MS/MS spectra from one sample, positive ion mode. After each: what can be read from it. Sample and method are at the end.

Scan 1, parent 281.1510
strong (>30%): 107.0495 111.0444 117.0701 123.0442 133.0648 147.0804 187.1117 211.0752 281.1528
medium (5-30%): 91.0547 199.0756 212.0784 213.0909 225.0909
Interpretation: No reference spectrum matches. No confident formula. Small ions: 123.0442 C7H7O2+, 117.0701 C9H9+, 111.0444 C6H7O2+, 107.0495 C7H7O+, 91.0547 C7H7+. RT 4.3 min.

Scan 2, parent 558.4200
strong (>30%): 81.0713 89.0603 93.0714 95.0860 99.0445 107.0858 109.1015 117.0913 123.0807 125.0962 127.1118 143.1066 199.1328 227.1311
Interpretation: Composition C27H60NO10+; not identified further. A better scan would help confirm this. Confidence 0.95. RT 4.3 min.
Peak assignments: 227.1311 C15H17NO+• | 199.1328 C11H19O3+ | 143.1066 C8H15O2+ | 127.1118 C8H15O+ | 125.0962 C8H13O+ | 123.0807 C8H11O+ | 117.0913 C6H13O2+ | 109.1015 C8H13+ | 107.0858 C8H11+ | 99.0445 C5H7O2+ | 95.0860 C7H11+ | 89.0603 C4H9O2+

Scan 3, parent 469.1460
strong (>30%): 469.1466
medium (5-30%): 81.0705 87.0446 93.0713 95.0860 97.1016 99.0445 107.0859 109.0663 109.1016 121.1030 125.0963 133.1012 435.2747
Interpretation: Tentative composition C23H26NaO9+. Another ion of the same compound would help confirm this. Confidence 0.71. RT 4.3 min.
Peak assignments: 469.1466 C23H26NaO9+ (precursor) | 133.1012 C10H13+ | 125.0963 C8H13O+ | 109.1016 C8H13+ | 107.0859 C8H11+ | 99.0445 C5H7O2+ | 97.1016 C7H13+ | 95.0860 C7H11+ | 87.0446 C4H7O2+ | 81.0705 C6H9+

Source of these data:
Listed for the study as a whole: Homo sapiens, environmental samples
Instrument: Orbitrap (Q-Exactive)
Preparation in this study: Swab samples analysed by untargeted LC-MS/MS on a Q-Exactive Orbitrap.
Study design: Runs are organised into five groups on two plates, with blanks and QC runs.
This injection: material: swab
